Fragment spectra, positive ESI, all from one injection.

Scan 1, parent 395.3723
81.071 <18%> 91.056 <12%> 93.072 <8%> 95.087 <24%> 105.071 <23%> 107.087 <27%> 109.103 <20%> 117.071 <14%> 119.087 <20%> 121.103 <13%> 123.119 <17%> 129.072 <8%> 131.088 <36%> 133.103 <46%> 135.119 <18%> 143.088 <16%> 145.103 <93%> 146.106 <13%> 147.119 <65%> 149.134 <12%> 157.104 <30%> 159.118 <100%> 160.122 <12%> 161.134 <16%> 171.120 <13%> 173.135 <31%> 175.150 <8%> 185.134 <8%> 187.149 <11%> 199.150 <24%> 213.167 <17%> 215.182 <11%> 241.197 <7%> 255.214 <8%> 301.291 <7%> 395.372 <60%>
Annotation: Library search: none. Formula: undetermined. By mass alone: 161.134 C12H17+, 159.118 C12H15+, 117.071 C9H9+, 107.087 C8H11+, 105.071 C8H9+, 95.087 C7H11+. Retention 9.1 min.

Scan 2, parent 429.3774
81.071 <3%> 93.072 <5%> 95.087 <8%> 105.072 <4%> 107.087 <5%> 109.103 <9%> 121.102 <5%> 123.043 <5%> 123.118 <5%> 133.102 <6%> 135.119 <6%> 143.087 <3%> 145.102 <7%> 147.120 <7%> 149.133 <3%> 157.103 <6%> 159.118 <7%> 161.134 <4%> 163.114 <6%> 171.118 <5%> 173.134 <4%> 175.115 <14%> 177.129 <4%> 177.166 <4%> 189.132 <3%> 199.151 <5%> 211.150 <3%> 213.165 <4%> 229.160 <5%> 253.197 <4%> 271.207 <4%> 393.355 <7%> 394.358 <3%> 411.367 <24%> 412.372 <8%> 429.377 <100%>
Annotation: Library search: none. Formula: undetermined. Mass differences fit H2O to 411.367. By mass alone: 171.118 C13H15+, 159.118 C12H15+, 149.133 C11H17+, 145.102 C11H13+, 143.087 C11H11+, 133.102 C10H13+, 123.118 C9H15+, 121.102 C9H13+, 107.087 C8H11+, 81.071 C6H9+. Retention 9.3 min.

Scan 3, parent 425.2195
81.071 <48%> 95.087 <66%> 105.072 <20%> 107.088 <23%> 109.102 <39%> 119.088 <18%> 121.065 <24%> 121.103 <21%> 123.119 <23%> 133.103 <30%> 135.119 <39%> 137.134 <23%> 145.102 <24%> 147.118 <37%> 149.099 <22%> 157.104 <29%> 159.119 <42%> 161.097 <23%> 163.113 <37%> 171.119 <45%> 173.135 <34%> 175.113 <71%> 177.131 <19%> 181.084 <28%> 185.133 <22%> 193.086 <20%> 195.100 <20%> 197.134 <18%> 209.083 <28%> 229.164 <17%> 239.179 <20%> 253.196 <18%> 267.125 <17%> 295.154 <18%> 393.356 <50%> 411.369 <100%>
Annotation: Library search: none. Formula: undetermined. By mass alone: 147.118 C11H15+, 145.102 C11H13+, 137.134 C10H17+, 133.103 C10H13+, 109.102 C8H13+, 81.071 C6H9+. Retention 9.3 min.

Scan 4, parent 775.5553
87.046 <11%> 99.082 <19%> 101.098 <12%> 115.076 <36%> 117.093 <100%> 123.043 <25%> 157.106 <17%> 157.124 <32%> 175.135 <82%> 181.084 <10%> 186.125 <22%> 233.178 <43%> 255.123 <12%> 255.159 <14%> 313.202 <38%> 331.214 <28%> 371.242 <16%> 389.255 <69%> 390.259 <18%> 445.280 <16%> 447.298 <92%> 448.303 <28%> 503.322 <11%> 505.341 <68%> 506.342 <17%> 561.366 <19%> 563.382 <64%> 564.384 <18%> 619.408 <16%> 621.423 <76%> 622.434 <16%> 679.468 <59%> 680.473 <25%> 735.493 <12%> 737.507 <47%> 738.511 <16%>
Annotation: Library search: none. Formula: undetermined. By mass alone: 157.124 C9H17O2+, 115.076 C6H11O2+, 99.082 C6H11O+. Retention 9.4 min.

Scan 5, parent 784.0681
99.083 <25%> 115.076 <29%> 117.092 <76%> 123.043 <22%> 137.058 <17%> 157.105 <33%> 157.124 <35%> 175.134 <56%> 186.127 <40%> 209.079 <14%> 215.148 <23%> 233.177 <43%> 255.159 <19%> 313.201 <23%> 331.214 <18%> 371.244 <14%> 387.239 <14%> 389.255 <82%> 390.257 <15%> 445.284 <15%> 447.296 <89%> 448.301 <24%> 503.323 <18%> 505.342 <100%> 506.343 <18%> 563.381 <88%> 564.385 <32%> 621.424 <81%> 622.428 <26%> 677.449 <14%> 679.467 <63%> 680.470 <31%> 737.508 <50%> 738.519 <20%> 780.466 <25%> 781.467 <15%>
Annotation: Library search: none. Formula: undetermined. By mass alone: 157.124 C9H17O2+, 117.092 C6H13O2+, 115.076 C6H11O2+. Retention 9.4 min.

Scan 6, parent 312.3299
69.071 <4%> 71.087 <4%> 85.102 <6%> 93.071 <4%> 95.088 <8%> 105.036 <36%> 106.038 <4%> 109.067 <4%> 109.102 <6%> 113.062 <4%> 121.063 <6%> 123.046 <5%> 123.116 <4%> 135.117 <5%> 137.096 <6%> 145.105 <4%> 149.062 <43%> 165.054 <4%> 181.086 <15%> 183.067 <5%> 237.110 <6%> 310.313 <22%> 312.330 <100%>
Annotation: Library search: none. Formula: undetermined. By mass alone: 109.102 C8H13+, 93.071 C7H9+, 85.102 C6H13+, 71.087 C5H11+, 69.071 C5H9+. Retention 9.5 min.

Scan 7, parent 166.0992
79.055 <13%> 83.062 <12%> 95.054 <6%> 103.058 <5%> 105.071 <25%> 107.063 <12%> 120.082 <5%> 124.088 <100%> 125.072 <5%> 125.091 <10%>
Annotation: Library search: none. Formula: undetermined. Mass differences fit C2H2O to 124.088. By mass alone: 125.072 C6H9N2O+, 120.082 C8H10N+, 105.071 C8H9+, 79.055 C6H7+. Retention 9.5 min.

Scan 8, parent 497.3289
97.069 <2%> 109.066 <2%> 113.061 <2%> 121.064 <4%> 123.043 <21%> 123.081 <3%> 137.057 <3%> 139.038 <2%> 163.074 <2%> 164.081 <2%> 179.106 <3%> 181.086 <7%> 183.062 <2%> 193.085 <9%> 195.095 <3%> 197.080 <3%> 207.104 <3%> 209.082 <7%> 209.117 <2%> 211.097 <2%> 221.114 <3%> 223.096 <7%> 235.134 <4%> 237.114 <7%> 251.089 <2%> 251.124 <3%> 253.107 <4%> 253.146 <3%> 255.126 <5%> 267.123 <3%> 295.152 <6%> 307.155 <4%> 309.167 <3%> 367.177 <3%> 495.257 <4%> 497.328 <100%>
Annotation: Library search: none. Formula: undetermined. By mass alone: 113.061 C6H9O2+, 109.066 C7H9O+. Retention 9.5 min.

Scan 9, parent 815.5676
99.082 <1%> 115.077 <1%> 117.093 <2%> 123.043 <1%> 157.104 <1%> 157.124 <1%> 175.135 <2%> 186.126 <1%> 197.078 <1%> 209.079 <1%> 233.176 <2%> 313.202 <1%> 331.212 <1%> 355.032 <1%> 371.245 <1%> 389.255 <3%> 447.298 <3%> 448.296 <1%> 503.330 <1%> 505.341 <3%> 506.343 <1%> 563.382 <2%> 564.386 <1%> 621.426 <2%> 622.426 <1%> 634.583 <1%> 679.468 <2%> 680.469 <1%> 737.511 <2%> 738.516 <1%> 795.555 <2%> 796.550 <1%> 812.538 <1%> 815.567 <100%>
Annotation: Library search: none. Formula: undetermined. By mass alone: 157.124 C9H17O2+, 115.077 C6H11O2+. Retention 9.6 min.

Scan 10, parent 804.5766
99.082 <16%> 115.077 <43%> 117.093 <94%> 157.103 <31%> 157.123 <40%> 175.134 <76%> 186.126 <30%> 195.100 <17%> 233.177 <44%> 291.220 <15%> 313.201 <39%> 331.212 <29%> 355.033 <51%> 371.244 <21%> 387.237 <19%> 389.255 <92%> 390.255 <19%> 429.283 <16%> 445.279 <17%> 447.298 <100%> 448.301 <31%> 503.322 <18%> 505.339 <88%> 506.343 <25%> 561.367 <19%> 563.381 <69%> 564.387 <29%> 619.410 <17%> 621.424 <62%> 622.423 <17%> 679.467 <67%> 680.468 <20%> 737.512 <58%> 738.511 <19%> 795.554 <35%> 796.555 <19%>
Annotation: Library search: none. Formula: undetermined. By mass alone: 157.123 C9H17O2+, 115.077 C6H11O2+, 99.082 C6H11O+. Retention 9.6 min.

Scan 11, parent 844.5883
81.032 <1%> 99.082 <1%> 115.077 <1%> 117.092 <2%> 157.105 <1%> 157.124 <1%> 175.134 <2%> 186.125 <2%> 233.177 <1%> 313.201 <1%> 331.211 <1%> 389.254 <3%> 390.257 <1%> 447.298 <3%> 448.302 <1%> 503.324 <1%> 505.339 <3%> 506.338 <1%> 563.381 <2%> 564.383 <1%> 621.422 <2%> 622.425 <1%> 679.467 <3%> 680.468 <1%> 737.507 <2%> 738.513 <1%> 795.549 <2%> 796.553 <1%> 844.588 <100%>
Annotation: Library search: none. Formula: undetermined. By mass alone: 157.124 C9H17O2+, 99.082 C6H11O+. Retention 9.8 min.

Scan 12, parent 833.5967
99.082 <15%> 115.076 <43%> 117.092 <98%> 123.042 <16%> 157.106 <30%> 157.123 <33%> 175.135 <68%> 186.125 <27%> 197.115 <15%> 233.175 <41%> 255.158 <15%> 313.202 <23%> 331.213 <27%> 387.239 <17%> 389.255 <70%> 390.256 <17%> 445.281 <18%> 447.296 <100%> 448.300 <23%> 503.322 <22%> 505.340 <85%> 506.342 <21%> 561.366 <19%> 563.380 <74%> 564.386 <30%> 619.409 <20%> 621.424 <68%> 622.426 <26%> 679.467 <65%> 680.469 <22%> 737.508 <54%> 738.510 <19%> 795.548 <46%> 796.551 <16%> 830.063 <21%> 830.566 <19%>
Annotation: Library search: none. Formula: undetermined. By mass alone: 117.092 C6H13O2+, 115.076 C6H11O2+. Retention 9.8 min.

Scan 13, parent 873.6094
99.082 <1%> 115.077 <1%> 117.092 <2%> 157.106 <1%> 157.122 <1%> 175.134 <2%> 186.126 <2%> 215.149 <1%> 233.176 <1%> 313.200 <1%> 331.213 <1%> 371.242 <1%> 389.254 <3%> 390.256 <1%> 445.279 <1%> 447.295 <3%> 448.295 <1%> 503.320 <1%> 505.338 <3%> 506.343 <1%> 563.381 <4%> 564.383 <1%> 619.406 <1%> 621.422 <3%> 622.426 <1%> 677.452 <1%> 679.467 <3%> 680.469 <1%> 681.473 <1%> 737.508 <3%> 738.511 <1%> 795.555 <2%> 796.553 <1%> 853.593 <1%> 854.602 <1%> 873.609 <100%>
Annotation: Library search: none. Formula: undetermined. By mass alone: 117.092 C6H13O2+, 115.077 C6H11O2+. Retention 10.0 min.

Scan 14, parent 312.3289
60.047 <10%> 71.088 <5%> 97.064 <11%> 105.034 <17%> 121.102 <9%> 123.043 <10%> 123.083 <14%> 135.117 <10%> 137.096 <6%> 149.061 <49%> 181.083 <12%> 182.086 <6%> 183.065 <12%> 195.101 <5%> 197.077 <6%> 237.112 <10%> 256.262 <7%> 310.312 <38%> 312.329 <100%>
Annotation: Ion formula probably C20H42NO+. Retention 10.0 min.

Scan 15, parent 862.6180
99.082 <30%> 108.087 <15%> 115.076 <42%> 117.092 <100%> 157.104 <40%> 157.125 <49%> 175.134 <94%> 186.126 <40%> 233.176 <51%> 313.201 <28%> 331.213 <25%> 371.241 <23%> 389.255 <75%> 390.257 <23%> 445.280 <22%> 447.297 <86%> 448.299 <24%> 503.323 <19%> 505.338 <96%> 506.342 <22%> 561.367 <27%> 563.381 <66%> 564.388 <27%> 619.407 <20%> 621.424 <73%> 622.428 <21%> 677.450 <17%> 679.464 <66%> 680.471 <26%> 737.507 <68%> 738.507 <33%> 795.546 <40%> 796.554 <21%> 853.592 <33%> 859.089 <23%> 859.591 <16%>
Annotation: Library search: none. Formula: undetermined. By mass alone: 117.092 C6H13O2+, 115.076 C6H11O2+, 99.082 C6H11O+. Retention 10.0 min.

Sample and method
Sample origin: Homo sapiens
MS platform: maXis
Run details: method: C18 RP-UHPLC, positive mode, Bruker maXis; material: infant stool; clinical group: preterm infant
Title: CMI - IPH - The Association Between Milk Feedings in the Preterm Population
